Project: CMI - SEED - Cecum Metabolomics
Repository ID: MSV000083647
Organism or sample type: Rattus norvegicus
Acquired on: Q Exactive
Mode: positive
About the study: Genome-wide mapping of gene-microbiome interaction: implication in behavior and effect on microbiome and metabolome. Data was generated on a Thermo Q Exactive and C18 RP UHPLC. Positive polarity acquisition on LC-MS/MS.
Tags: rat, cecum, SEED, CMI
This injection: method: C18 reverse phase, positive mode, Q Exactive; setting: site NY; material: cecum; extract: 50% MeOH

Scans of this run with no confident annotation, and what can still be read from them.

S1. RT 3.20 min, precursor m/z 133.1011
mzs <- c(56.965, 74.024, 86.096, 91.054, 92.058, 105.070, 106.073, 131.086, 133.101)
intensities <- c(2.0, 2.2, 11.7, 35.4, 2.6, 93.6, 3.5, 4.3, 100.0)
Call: Neutral losses: C2H4 to 105.070, C3H6 to 91.054. By mass alone: 105.070 C8H9+, 91.054 C7H7+. Formula: undetermined. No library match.

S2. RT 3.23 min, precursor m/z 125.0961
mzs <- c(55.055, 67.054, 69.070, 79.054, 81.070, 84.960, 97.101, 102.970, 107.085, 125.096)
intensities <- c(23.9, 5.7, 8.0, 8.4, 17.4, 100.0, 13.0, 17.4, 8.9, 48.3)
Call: Ion C8H13O+, likely [M+H]+ of C8H12O; structure open.

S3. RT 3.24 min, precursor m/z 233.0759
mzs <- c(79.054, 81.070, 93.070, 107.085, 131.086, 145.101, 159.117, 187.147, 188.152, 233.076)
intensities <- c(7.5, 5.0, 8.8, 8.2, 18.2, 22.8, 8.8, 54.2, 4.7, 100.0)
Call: By mass alone: 145.101 C11H13+, 131.086 C10H11+, 107.085 C8H11+, 93.070 C7H9+, 81.070 C6H9+, 79.054 C6H7+. Formula: undetermined. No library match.

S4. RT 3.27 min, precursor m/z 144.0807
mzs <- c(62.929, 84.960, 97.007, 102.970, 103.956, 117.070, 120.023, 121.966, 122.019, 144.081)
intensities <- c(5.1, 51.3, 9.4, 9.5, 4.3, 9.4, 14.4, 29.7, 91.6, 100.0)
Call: The ion is C10H10N+. May be an in-source fragment. Much of the strong signal is not assigned to this ion.

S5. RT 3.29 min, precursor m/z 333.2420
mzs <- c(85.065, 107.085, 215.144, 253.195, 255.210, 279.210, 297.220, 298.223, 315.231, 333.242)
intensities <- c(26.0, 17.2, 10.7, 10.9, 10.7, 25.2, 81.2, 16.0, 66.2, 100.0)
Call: Tentatively Alfaxalone, CC(=O)C1CCC2C3CCC4CC(O)CCC4(C)C3C(=O)CC12C or a related isomer (C21H32O3, [M+H]+). (p = 0.69).
Possible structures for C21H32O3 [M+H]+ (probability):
Alfaxalone, CC(=O)C1CCC2C3CCC4CC(O)CCC4(C)C3C(=O)CC12C: 46%
CC(=O)C1CCC2C3CCC4CC(O)CCC4(C)C3C3OC3C12C: 7%
CC(=O)C1CCC2C3CCC4CC(O)CCC4(C)C34OC4CC12C: 5%
CC1OC2C(=O)C3C(CCC4CC(O)CCC43C)C3CCC1C23C: 5%
CC(=O)C1CCC2C3CCC4CCC(O)CC4(C)C3C(=O)CC12C: 5%
not listed: 32%
Peak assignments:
85.065 C5H9O+
107.085 C8H11+
215.144 C15H19O+
253.195 C19H25+
255.210 C19H27+
279.210 C21H27+
297.220 C21H29O+
333.242 C21H33O3+ precursor

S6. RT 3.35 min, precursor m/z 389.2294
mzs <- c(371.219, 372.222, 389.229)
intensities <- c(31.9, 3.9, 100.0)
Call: Tentatively Arbaprostil, CCCCCC(C)(O)C=CC1C(O)CC(=O)C1CC=CCCCC(=O)O (C21H34O5, [M+Na]+). Class: Fatty Acyls. (p = 0.65).
Possible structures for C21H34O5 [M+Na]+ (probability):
Arbaprostil, CCCCCC(C)(O)C=CC1C(O)CC(=O)C1CC=CCCCC(=O)O: 65%
Prostaglandin E2 methyl ester, CCCCCC(O)C=CC1C(O)CC(=O)C1CC=CCCCC(=O)OC: 4%
CCCCCC(O)C=CC1C(CCCCCCC(=O)O)=C(C=O)CC1O: 3%
not listed: 28%
Peak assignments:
371.219 C21H32NaO4+
389.229 C21H34NaO5+ precursor

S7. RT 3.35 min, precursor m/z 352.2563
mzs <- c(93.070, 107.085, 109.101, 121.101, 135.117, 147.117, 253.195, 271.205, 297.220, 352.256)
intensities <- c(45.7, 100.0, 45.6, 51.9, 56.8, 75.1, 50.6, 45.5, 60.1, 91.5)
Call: By mass alone: 147.117 C11H15+, 135.117 C10H15+, 121.101 C9H13+, 109.101 C8H13+, 107.085 C8H11+, 93.070 C7H9+. Formula: undetermined. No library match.

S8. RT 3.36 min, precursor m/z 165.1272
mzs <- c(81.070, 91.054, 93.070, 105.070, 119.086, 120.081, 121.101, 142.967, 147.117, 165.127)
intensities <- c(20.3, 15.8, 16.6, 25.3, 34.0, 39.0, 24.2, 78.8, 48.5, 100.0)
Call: Neutral losses: H2O to 147.117, C2H6O to 119.086. By mass alone: 147.117 C11H15+, 121.101 C9H13+, 120.081 C8H10N+, 119.086 C9H11+, 105.070 C8H9+, 93.070 C7H9+, 91.054 C7H7+, 81.070 C6H9+. Formula: undetermined. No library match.

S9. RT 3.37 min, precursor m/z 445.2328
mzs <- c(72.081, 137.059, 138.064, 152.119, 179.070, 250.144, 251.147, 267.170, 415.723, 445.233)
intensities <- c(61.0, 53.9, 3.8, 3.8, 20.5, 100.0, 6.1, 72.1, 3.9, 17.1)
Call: Tentatively JBIR-94, COc1cc(CCC(=O)NCCCCNC(=O)CCc2ccc(O)c(OC)c2)ccc1O (C24H32N2O6, [M+H]+). (p = 0.70).
Possible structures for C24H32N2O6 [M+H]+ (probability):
JBIR-94, COc1cc(CCC(=O)NCCCCNC(=O)CCc2ccc(O)c(OC)c2)ccc1O: 70%
not listed: 30%
Peak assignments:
72.081 C4H10N+
137.059 C8H9O2+
179.070 C10H11O3+
250.144 C14H20NO3+
267.170 C14H23N2O3+
445.233 C24H33N2O6+ precursor

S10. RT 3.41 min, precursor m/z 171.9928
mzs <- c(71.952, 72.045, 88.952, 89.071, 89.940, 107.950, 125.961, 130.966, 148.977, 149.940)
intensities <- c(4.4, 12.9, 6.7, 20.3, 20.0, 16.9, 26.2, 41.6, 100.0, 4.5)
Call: Reads as inorganic or metal-containing ion. (p = 0.80)

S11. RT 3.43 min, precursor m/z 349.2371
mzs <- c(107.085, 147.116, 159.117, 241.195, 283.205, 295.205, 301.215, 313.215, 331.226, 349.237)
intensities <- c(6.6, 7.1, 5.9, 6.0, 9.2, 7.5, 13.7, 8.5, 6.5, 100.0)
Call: Tentatively Alfadolone, CC12CC(=O)C3C(CCC4CC(O)CCC43C)C1CCC2C(=O)CO (C21H32O4, [M+H]+). (p = 0.61).
Possible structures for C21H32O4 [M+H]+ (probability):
Alfadolone, CC12CC(=O)C3C(CCC4CC(O)CCC43C)C1CCC2C(=O)CO: 61%
CC(=O)C1(O)CCC2C3CCC4CC(O)CCC4(C)C3C(=O)CC21C: 7%
CC12CCCCC1CCC1C2C2CC3(C(O)O2)C(C(=O)CO)CCC13: 5%
CC12CCC(O)CC1CCC1C2C(=O)CC2(C)C1CCC(=O)C2(C)O: 4%
not listed: 23%
Peak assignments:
107.085 C8H11+
147.116 C11H15+
159.117 C12H15+
241.195 C18H25+
283.205 C20H27O+
295.205 C21H27O+
301.215 C20H29O2+
313.215 C21H29O2+
331.226 C21H31O3+
349.237 C21H33O4+ precursor

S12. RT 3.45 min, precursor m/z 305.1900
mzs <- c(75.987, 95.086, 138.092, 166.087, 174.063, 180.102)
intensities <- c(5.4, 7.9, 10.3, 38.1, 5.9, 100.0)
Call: By mass alone: 95.086 C7H11+. Formula: undetermined. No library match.

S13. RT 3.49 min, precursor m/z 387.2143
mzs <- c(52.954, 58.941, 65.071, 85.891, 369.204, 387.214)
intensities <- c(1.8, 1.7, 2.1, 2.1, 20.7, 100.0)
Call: Ion formula probably C21H32NaO5+. (p = 0.86).
Peak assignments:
369.204 C21H30NaO4+
387.214 C21H32NaO5+ precursor

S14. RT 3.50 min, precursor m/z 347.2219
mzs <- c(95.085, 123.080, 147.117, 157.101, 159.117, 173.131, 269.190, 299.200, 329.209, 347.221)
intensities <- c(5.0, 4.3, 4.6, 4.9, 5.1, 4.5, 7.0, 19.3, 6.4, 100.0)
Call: Ion formula probably C21H31O4+. (p = 0.86).
Possible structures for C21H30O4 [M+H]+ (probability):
CC(=O)OC1CCC2(C)C3CCC4(C)C(=O)CCC4C3CC3OC32C1: 29%
CC12CCC3C(C)(CCC4C5(C)CCCC43COC5=O)C1CC(=O)O2: 4%
COC(=O)C1CC2OC23C2CCC4CC(=O)CCC4(C)C2CCC13C: 3%
not listed: 64%
Peak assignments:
95.085 C7H11+
123.080 C8H11O+
147.117 C11H15+
157.101 C12H13+
159.117 C12H15+
269.190 C19H25O+
299.200 C20H27O2+
347.221 C21H31O4+ precursor

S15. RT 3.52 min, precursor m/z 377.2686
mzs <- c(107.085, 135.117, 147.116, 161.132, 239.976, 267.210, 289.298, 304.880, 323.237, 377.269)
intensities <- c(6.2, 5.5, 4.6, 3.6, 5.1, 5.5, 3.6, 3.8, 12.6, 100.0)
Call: Ion formula probably C23H37O4+. (p = 0.73).
Possible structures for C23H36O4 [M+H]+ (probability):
CC12CCC(O)CC1CCC1C2CCC2(C)C(C3COC(=O)C3)CCC12O: 16%
CC(CCC(=O)O)C1CCC2C3CCC4CC(O)CCC4(C)C3CC(=O)C12: 8%
CC(CC(=O)O)C1CCC2C3C(=O)CC4CC(O)CCC4(C)C3CCC12C: 6%
CC12CCC3C(C(=O)CC4CC(O)CCC43C)C1CCC2CCCC(=O)O: 4%
not listed: 66%
Peak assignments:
107.085 C8H11+
135.117 C10H15+
147.116 C11H15+
161.132 C12H17+
267.210 C20H27+
323.237 C23H31O+
377.269 C23H37O4+ precursor

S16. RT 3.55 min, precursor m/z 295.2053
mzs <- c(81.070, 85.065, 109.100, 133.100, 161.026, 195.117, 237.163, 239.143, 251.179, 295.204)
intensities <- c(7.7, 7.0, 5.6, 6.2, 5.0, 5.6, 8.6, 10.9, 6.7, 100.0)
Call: Ion formula probably C21H27O+. (p = 0.50).
Peak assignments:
81.070 C6H9+
85.065 C5H9O+
133.100 C10H13+
195.117 C15H15+
237.163 C18H21+
239.143 C17H19O+
251.179 C19H23+
295.204 C21H27O+ precursor

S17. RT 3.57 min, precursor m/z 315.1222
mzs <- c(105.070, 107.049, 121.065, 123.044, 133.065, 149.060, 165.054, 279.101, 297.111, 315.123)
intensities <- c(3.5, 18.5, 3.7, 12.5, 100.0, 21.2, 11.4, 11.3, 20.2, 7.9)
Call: Tentatively 6-Hydroxyenterolactone, O=C1OCC(Cc2cccc(O)c2)C1Cc1cc(O)ccc1O or a related isomer (C18H18O5, [M+H]+). (p = 0.52).
Possible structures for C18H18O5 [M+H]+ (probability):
5-Hydroxyenterolactone, O=C1OCC(Cc2cccc(O)c2)C1Cc1cc(O)cc(O)c1: 26%
4'-Hydroxyenterolactone, O=C1OCC(Cc2ccc(O)c(O)c2)C1Cc1cccc(O)c1: 10%
4-Hydroxyenterolactone, O=C1OCC(Cc2cccc(O)c2)C1Cc1ccc(O)c(O)c1: 8%
6'-Hydroxyenterolactone, O=C1OCC(Cc2cc(O)ccc2O)C1Cc1cccc(O)c1: 4%
6-Hydroxyenterolactone, O=C1OCC(Cc2cccc(O)c2)C1Cc1cc(O)ccc1O: 4%
not listed: 48%
Peak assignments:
107.049 C7H7O+
123.044 C7H7O2+
133.065 C9H9O+
149.060 C9H9O2+
165.054 C9H9O3+
279.101 C18H15O3+
297.111 C18H17O4+
315.123 C18H19O5+ precursor

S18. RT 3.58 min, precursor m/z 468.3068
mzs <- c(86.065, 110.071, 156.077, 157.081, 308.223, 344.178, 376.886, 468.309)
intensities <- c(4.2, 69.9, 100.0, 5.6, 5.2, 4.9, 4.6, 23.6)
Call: The ion is C24H42N3O6+. A better scan would help confirm this. (p = 0.92).
Peak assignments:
110.071 C5H8N3+
156.077 C6H10N3O2+
468.309 C24H42N3O6+ precursor

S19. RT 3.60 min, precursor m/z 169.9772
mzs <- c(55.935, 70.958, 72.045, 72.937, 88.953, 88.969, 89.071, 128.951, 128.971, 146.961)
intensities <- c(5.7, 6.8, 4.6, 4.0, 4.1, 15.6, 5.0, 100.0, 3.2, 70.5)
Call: Reads as inorganic or metal-containing ion. (p = 0.80)

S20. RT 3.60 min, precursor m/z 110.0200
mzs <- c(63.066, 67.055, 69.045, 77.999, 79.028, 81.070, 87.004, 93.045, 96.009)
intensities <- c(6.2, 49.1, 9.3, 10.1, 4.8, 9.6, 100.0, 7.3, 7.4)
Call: Formula: undetermined. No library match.

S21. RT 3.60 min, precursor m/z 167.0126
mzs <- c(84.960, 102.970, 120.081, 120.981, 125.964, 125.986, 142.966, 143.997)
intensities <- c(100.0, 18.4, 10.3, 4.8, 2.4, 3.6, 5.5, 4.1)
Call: Probably not a sample metabolite as such: calcium adduct ion, CaC5H7N2O2+. (p = 0.86)

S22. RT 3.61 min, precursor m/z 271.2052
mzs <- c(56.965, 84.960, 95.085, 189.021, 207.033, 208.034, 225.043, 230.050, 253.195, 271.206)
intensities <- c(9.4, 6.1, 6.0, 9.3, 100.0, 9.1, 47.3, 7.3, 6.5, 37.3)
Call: Reads as siloxane background ion. (p = 0.95)

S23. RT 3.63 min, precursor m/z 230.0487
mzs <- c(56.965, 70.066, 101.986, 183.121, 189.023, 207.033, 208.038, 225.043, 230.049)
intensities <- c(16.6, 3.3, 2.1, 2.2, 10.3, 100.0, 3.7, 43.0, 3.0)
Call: Reads as siloxane background ion. (p = 0.95)

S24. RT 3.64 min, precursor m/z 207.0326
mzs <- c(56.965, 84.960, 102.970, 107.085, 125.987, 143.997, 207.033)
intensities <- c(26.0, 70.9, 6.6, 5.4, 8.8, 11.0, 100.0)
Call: Reads as inorganic or metal-containing ion. (p = 0.80)

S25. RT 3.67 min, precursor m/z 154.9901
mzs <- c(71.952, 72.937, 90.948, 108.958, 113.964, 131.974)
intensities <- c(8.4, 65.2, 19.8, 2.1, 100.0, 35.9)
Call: Reads as inorganic or metal-containing ion. (p = 0.80)

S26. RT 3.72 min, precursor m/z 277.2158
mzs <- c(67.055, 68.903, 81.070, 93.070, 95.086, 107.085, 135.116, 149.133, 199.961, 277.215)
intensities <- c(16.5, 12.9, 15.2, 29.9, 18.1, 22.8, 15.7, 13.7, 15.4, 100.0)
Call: Ion C18H29O2+, likely [M+H]+ of C18H28O2; structure open. (p = 0.70).
Peak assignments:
67.055 C5H7+
81.070 C6H9+
93.070 C7H9+
95.086 C7H11+
107.085 C8H11+
135.116 C10H15+
149.133 C11H17+
277.215 C18H29O2+ precursor

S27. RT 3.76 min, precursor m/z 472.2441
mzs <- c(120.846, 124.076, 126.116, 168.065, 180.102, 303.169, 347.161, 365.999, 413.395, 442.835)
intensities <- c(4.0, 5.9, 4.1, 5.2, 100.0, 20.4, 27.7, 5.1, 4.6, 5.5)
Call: Ion formula probably C25H34N3O6+. Another ion of the same compound would help confirm this. (p = 0.58).
Peak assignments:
124.076 C7H10NO+
168.065 C8H10NO3+
180.102 C10H14NO2+
303.169 C17H23N2O3+
347.161 C18H23N2O5+

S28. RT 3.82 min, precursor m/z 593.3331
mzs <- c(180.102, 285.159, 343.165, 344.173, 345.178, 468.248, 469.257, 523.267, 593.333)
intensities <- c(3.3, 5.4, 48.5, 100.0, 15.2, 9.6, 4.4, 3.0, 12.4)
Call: Ion C33H45N4O6+, likely [M+H]+ of C33H44N4O6; structure open. (p = 0.74).
Possible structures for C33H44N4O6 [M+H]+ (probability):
CCC1=C(C)C(Cc2[nH]c(C=C3N=C(CC4NC(=O)C(C)C4CC)C(C)=C3CCC(=O)O)c(CCC(=O)O)c2C)NC1=O (in silico): 16%
not listed: 84%
Peak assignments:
285.159 C17H21N2O2+
343.165 C19H23N2O4+
344.173 C19H24N2O4+•
468.248 C26H34N3O5+
593.333 C33H45N4O6+ precursor

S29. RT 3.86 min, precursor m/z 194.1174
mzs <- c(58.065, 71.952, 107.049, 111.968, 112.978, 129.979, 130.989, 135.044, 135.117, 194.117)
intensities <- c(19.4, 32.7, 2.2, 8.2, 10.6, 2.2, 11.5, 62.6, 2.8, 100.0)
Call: Ion C11H16NO2+, likely [M]+ of C11H16NO2; structure open. (p = 0.81).
Possible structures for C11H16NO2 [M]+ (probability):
(4-carboxyphenyl)methyl-trimethylazanium, C[N+](C)(C)Cc1ccc(C(=O)O)cc1: 48%
(3-carboxyphenyl)methyl-trimethylazanium, C[N+](C)(C)Cc1cccc(C(=O)O)c1: 3%
not listed: 49%
Peak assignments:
58.065 C3H8N+
135.044 C8H7O2+
135.117 C10H15+
194.117 C11H16NO2+ precursor

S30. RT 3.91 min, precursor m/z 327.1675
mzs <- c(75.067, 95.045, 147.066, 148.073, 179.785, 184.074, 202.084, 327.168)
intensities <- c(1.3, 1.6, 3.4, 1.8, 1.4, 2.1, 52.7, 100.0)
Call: Ion formula probably C17H24N2NaO3+. (p = 0.69).
Peak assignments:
202.084 C10H13NNaO2+
327.168 C17H24N2NaO3+ precursor

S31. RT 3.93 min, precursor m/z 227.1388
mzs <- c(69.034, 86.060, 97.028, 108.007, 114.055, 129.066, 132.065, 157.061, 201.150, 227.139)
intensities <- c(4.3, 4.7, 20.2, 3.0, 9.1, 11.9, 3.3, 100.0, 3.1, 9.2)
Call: Likely pentobarbital, CCCC(C)C1(CC)C(=O)NC(=O)NC1=O (C11H18N2O3, [M+H]+). (p = 0.73).
Possible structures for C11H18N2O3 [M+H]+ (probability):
pentobarbital, CCCC(C)C1(CC)C(=O)NC(=O)NC1=O: 73%
not listed: 27%
Peak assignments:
69.034 C4H5O+
86.060 C4H8NO+
97.028 C5H5O2+
114.055 C5H8NO2+
129.066 C5H9N2O2+
157.061 C6H9N2O3+ (piece *C1(CC)C(=O)NC(=O)NC1=O)
227.139 C11H19N2O3+ precursor

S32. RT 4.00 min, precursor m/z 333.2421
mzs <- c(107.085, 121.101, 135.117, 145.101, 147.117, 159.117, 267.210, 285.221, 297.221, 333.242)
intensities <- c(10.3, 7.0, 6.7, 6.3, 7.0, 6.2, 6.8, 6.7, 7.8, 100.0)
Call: Tentatively Alfaxalone, CC(=O)C1CCC2C3CCC4CC(O)CCC4(C)C3C(=O)CC12C or a related isomer (C21H32O3, [M+H]+). Class: Steroids and steroid derivatives. (p = 0.63).
Possible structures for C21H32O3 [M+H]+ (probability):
Alfaxalone, CC(=O)C1CCC2C3CCC4CC(O)CCC4(C)C3C(=O)CC12C: 47%
CC(=O)C1CCC2C3CCC4CC(O)CCC4(C)C3C3OC3C12C: 6%
not listed: 47%
Peak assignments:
107.085 C8H11+
121.101 C9H13+
135.117 C10H15+
145.101 C11H13+
147.117 C11H15+
159.117 C12H15+
267.210 C20H27+
285.221 C20H29O+
297.221 C21H29O+
333.242 C21H33O3+ precursor

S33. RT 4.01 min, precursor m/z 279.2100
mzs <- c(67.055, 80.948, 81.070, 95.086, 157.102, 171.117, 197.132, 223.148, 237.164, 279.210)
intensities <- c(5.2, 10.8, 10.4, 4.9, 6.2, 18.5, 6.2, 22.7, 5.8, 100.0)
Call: Ion formula probably C21H27+. Another ion of the same compound would help confirm this. (p = 0.62).
Peak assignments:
67.055 C5H7+
81.070 C6H9+
95.086 C7H11+
157.102 C12H13+
171.117 C13H15+
197.132 C15H17+
223.148 C17H19+
237.164 C18H21+
279.210 C21H27+ precursor

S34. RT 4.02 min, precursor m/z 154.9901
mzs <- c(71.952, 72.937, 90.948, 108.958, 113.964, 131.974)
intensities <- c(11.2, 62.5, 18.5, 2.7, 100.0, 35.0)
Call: Reads as inorganic or metal-containing ion. (p = 0.80)
